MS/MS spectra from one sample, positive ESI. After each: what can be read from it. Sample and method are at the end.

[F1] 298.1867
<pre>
81.0710 0.097
85.0296 0.129
87.0445 0.960 C4H7O2+
89.0600 0.493 C4H9O2+
95.0504 0.103
103.0393 0.601 C4H7O3+
116.0720 0.239
121.0876 0.275
131.0702 0.391 C6H11O3+
133.0859 0.581
151.0766 0.103
166.0745 0.217
167.0717 0.231
207.1225 0.453 C9H19O5+ loss of C3H9NO2
213.0233 0.104
215.0031 0.295
219.1256 0.342
235.1213 0.336
241.1063 0.104
253.1278 1.000 C10H21O7+ loss of C2H7N
257.0137 0.264
275.0246 0.220
</pre>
Tentative composition C12H28NO7+. Estimated probability 0.59. Retention time: 0.7 min.

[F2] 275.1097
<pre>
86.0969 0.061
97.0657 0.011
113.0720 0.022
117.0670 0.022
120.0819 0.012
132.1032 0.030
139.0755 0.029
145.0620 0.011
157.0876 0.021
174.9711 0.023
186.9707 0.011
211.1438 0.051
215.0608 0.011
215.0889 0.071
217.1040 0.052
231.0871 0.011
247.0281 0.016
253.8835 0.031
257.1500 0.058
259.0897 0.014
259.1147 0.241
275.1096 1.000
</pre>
Losses from the precursor: C2H4O2 to 215.0889. Retention time: 0.7 min.

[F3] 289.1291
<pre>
81.0703 0.077 C6H9+
84.0456 0.040
86.0969 0.079 C5H12N+
111.0443 0.057 C6H7O2+
123.0442 0.123 C7H7O2+
127.0395 0.056 C6H7O3+
132.1033 0.031
135.0440 0.163 C8H7O2+
139.0388 0.242 C7H7O3+
145.0317 0.154
151.0388 0.060 C8H7O3+
159.0789 0.041
163.0406 0.032
171.1013 0.565
176.1181 0.084 C10H14N3+
212.0701 0.088 C13H10NO2+ loss of CH7N3O
230.0808 0.605 C13H12NO3+ loss of CH5N3
231.0846 0.094
257.1133 0.031
271.1179 0.072 C14H15N4O2+ loss of H2O
272.1589 0.050
289.1288 1.000 precursor
</pre>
C14H17N4O3+; most likely C14H16N4O3 as [M+H]+. No structure assigned. Estimated probability 0.73. Retention time: 0.7 min.

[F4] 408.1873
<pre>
140.0701 0.059
167.0700 1.000 C9H11O3+
168.0734 0.106
193.0884 0.057
211.0994 0.143 C14H13NO+•
229.1076 0.117 C11H17O5+
239.1525 0.080
</pre>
[M+NH4]+ of C17H26O10; a weak lead is COc1cc(CC(O)CO)cc(OC)c1OC1OC(CO)C(O)C(O)C1O or something close to it. Estimated probability 0.52. Retention time: 0.8 min.
Chance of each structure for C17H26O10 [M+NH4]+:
  COc1cc(CC(O)CO)cc(OC)c1OC1OC(CO)C(O)C(O)C1O, p=52%
  Todatriol glucoside, COc1cc(CC(O)COC2OC(CO)C(O)C(O)C2O)cc(O)c1OC, p=10%
  COc1cc(CC(O)COC2OC(CO)C(O)C(O)C2O)cc(OC)c1O, p=6%
  something else, p=32%

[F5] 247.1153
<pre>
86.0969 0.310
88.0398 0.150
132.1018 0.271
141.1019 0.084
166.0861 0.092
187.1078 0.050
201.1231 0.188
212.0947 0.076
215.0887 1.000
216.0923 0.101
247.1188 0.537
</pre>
Losses from the precursor: CH4O to 215.0887. Low-mass fragments fit 88.0398 C3H6NO2+, 86.0969 C5H12N+. Retention time: 0.8 min.

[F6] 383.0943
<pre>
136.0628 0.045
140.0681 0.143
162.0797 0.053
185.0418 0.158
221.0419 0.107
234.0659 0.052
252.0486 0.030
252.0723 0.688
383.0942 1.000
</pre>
Tentative composition C15H20NaO10+. Retention time: 0.8 min.

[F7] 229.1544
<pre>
81.0704 0.068 C6H9+
84.0449 0.177 C4H6NO+
84.9609 0.048
85.0660 0.045
86.0969 1.000 C5H12N+
90.9491 0.058
97.0652 0.099 C6H9O+
99.0454 0.049
109.0664 0.047
116.0708 0.756 C5H10NO2+
117.0752 0.044
118.0863 0.147 C5H12NO2+
123.0819 0.049
125.0610 0.043
139.0767 0.046
151.0770 0.043
167.0701 0.675
168.0741 0.081
169.0859 0.072 C9H13O3+ loss of C2H8N2
183.1131 0.218 C9H15N2O2+ loss of C2H6O
193.0883 0.043
229.1544 0.318 precursor
</pre>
C11H21N2O3+; most likely C11H20N2O3 as [M+H]+. No structure assigned. Estimated probability 0.90. Retention time: 0.8 min.

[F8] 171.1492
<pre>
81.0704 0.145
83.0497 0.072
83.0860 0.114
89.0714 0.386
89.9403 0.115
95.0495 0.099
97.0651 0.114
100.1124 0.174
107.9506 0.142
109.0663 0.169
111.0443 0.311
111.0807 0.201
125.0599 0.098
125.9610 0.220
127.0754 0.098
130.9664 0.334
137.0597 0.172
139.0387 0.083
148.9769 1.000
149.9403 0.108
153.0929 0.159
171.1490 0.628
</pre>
Tentative composition C9H19N2O+. Some main peaks are unassigned, so the spectrum may be mixed. Retention time: 0.8 min.

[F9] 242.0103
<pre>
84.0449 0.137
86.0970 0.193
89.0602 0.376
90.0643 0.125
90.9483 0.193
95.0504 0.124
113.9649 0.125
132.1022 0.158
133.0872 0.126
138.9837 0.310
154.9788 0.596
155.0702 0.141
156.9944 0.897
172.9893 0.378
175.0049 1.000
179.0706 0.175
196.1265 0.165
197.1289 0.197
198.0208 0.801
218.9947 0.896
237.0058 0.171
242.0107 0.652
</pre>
Reads as iron adduct ion (FeC8H12NO4+). Estimated probability 0.91. Retention time: 0.8 min.

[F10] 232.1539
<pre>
85.0289 1.000 C4H5O2+
86.0331 0.060
86.0969 0.205 C5H12N+
94.0664 0.041
95.0617 0.043
97.0660 0.049
173.0807 0.182 C8H13O4+ loss of C3H9N
188.1207 0.067
192.9973 0.115
199.0991 0.061
215.0892 0.066
232.1538 0.485 precursor
</pre>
Ion formula C11H22NO4+; adduct and structure open. This scan alone may not settle the call. Estimated probability 0.98. Retention time: 0.8 min.

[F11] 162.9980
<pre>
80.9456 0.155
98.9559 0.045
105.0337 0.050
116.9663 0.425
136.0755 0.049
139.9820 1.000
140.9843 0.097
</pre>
Likely inorganic or metal-containing ion. Estimated probability 0.80. Retention time: 0.8 min.

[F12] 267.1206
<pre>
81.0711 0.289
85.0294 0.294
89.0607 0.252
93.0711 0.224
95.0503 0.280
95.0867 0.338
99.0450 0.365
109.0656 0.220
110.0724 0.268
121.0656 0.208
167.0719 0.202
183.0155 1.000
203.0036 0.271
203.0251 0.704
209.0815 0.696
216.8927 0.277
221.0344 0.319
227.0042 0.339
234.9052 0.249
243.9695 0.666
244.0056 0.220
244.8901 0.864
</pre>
Unassigned. Retention time: 0.8 min.

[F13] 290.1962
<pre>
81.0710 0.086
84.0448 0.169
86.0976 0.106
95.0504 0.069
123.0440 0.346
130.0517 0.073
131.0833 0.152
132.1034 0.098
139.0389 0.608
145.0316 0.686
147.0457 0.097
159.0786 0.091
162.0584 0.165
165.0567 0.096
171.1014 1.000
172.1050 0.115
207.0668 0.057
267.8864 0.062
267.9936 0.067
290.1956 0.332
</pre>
Low-mass fragments fit 84.0448 C4H6NO+. Retention time: 0.8 min.

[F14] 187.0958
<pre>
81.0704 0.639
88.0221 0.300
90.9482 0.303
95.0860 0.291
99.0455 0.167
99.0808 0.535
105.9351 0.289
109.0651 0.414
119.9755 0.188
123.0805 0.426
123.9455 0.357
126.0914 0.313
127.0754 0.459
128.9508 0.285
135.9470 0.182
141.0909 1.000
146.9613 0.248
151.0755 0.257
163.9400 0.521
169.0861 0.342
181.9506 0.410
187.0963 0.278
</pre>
Losses from the precursor: H2O to 169.0861, CH2O2 to 141.0909, C2H4O2 to 127.0754, CH2O2 + H2O to 123.0805. Low-mass fragments fit 141.0909 C8H13O2+, 127.0754 C7H11O2+, 126.0914 C7H12NO+, 123.0805 C8H11O+, 109.0651 C7H9O+, 99.0808 C6H11O+, 95.0860 C7H11+, 81.0704 C6H9+. Retention time: 0.9 min.

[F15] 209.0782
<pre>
87.0446 0.091 C4H7O2+
89.0609 0.068
93.0713 0.071
95.0496 0.090 C6H7O+
97.0298 0.077
105.0349 0.078
107.0870 0.072
109.0663 0.078
121.0650 0.092 C8H9O+ loss of CH5NaO3
123.0818 0.077
149.0595 0.258 C9H9O2+ loss of H5NaO2
151.0755 0.101 C9H11O2+ loss of H3NaO2
167.0701 1.000 C9H11O3+ loss of H3NaO
169.0194 0.071
181.0883 0.078
187.0280 0.338
187.0462 0.061
193.0880 0.077
203.9381 0.159
205.0406 0.136
205.0587 0.103
209.0782 0.697 precursor
</pre>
Tentative composition C9H14NaO4+. This scan alone may not settle the call. Estimated probability 0.72. Retention time: 0.9 min.

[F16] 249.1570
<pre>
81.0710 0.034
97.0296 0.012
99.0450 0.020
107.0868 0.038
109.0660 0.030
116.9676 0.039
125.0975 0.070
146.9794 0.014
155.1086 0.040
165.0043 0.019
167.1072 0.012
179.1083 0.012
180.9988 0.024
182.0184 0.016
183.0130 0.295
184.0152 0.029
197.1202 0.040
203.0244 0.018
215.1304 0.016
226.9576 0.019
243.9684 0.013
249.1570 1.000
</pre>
Ion formula C12H22N2NaO2+; adduct and structure open. This scan alone may not settle the call. Retention time: 0.9 min.

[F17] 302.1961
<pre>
81.0705 0.064 C6H9+
84.0813 0.056 C5H10N+ tetrahydropyridinium (piperidine type)
86.0968 0.080 C5H12N+
102.0916 1.000 C5H12NO+
103.0962 0.060
123.0443 0.106 C7H7O2+
123.1169 0.285 C9H15+
137.0597 0.078 C8H9O2+
139.0393 0.070 C7H7O3+
147.0438 0.077 C9H7O2+
151.0388 0.305 C8H7O3+
302.1957 0.775 precursor
</pre>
Likely CC1(C)CC(OC(=O)CCC(=O)O)CC(C)(C)N1CCO (C15H27NO5, [M+H]+). Estimated probability 0.71. Retention time: 0.9 min.
Chance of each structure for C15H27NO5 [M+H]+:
  CC1(C)CC(OC(=O)CCC(=O)O)CC(C)(C)N1CCO, p=71%
  something else, p=29%

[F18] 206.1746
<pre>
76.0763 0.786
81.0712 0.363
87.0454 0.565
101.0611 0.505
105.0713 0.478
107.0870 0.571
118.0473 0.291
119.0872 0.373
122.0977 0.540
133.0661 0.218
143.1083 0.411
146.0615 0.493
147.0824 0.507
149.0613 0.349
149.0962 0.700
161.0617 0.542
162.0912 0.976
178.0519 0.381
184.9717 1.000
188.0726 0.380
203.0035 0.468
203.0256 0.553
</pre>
Tentative composition C10H24NO3+. Some main peaks are unassigned, so the spectrum may be mixed. Retention time: 0.9 min.

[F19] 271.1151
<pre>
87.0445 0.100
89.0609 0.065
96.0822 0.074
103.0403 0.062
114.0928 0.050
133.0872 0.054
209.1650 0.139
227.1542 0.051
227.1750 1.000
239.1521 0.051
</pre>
Tentative composition C11H20NaO6+. The call may need more than this one scan. Some main peaks are unassigned, so the spectrum may be mixed. Retention time: 0.9 min.

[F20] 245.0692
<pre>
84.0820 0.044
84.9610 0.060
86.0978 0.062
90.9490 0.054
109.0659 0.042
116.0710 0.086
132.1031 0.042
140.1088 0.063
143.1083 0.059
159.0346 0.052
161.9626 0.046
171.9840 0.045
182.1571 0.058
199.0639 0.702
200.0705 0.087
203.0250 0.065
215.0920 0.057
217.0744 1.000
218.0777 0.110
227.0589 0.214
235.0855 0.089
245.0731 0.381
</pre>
Likely metal adduct ion. Estimated probability 0.85. Retention time: 0.9 min.

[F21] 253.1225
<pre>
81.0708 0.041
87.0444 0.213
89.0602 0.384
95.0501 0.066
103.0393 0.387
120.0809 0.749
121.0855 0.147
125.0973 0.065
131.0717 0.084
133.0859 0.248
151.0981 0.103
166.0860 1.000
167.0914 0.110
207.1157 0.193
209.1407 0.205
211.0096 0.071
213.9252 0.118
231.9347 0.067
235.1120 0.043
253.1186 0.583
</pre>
Low-mass fragments fit 120.0809 C8H10N+, 103.0393 C4H7O3+, 89.0602 C4H9O2+, 87.0444 C4H7O2+. Retention time: 0.9 min.

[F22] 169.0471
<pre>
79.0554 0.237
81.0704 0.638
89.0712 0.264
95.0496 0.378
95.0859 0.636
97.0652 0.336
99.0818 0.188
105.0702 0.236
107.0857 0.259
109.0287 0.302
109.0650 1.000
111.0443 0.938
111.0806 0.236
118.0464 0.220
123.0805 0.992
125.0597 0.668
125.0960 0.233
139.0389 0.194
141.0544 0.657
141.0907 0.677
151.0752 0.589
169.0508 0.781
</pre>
Low-mass fragments fit 97.0652 C6H9O+, 89.0712 C3H9N2O+. Retention time: 0.9 min.

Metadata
Listed for the study as a whole: Homo sapiens, environmental samples
MS platform: Orbitrap (Q-Exactive)
Preparation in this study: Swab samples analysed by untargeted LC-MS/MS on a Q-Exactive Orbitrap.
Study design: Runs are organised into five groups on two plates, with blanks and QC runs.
Material: swab
MassIVE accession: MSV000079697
